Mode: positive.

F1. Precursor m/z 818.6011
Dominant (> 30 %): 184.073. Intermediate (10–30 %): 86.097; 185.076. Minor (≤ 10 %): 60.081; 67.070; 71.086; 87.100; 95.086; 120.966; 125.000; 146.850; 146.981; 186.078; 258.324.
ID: Likely formula C48H84NO7P ([M+H]+, ion C48H85NO7P+). (p = 0.89). Observed at 816 s.
Peaks: 184.073 = C5H15NO4P+; 125.000 = C2H6O4P+; 86.097 = C5H12N+

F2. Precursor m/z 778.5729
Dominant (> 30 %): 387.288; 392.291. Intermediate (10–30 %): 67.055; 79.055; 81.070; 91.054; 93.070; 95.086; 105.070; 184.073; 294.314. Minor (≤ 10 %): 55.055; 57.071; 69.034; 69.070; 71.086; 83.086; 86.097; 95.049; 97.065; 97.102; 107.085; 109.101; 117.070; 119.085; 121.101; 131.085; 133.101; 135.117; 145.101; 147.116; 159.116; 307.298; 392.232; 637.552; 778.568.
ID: The ion is C45H81NO7P+. Observed at 820 s.

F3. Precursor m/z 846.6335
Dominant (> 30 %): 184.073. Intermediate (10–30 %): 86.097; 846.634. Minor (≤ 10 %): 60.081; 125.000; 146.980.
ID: Best ion formula, uncertain: C48H90NNaO7P+. Class: Glycerophospholipids. This ion alone may not settle the call. (p = 0.89). Observed at 820 s.
Peaks: 846.634 = C48H90NNaO7P+ precursor; 86.097 = C5H12N+

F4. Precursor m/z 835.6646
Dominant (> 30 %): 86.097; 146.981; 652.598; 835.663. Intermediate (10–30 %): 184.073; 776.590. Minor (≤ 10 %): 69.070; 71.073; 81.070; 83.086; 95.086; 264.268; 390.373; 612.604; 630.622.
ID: The ion is C47H93N2NaO6P+. Class: Sphingolipids. (p = 1.00). Observed at 839 s.
Peaks: 835.663 = C47H93N2NaO6P+ precursor; 612.604 = C40H79NNaO+; 86.097 = C5H12N+

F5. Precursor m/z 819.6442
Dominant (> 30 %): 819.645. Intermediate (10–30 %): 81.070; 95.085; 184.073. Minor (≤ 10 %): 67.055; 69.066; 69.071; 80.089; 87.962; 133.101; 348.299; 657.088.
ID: Fragments with one fitting formula: 133.101 C10H13+, 95.085 C7H11+, 81.070 C6H9+, 69.071 C5H9+. Observed at 900 s.

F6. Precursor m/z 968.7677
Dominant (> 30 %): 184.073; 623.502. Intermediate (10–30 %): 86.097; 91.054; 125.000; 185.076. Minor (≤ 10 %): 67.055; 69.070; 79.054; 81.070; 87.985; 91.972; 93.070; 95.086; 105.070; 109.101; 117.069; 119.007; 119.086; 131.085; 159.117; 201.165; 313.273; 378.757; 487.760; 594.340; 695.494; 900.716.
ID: Fragments with one fitting formula: 105.070 C8H9+, 95.086 C7H11+, 93.070 C7H9+, 91.054 C7H7+, 86.097 C5H12N+, 81.070 C6H9+, 67.055 C5H7+. Observed at 919 s.

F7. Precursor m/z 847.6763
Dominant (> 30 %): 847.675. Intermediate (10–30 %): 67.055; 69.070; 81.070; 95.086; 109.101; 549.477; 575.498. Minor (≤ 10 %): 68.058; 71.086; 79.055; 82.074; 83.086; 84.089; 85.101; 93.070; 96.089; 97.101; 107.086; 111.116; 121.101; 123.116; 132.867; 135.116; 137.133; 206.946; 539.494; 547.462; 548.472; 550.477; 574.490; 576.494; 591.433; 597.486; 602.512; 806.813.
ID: Fragments with one fitting formula: 137.133 C10H17+, 135.116 C10H15+, 121.101 C9H13+, 111.116 C8H15+, 109.101 C8H13+, 107.086 C8H11+, 97.101 C7H13+, 95.086 C7H11+, 93.070 C7H9+, 85.101 C6H13+, 83.086 C6H11+, 81.070 C6H9+, 79.055 C6H7+, 71.086 C5H11+, 69.070 C5H9+, 67.055 C5H7+. Observed at 923 s.

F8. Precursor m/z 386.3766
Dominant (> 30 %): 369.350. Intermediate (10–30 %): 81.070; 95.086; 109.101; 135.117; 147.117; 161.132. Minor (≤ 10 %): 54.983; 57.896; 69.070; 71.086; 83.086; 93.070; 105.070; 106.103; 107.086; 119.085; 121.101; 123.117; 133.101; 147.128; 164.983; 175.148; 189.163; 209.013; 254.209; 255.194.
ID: The ion is C27H48N+. Class: Steroids and steroid derivatives. (p = 1.00). Observed at 962 s.
Peaks: 189.163 = C14H21+; 175.148 = C13H19+; 161.132 = C12H17+; 147.117 = C11H15+; 135.117 = C10H15+; 133.101 = C10H13+; 121.101 = C9H13+; 109.101 = C8H13+; 105.070 = C8H9+; 95.086 = C7H11+; 93.070 = C7H9+; 83.086 = C6H11+; 81.070 = C6H9+; 69.070 = C5H9+

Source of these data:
Source: Homo sapiens
Instrument: Q-Exactive HF
Treatment: before mindfulness training (control)
Time: before training
Project: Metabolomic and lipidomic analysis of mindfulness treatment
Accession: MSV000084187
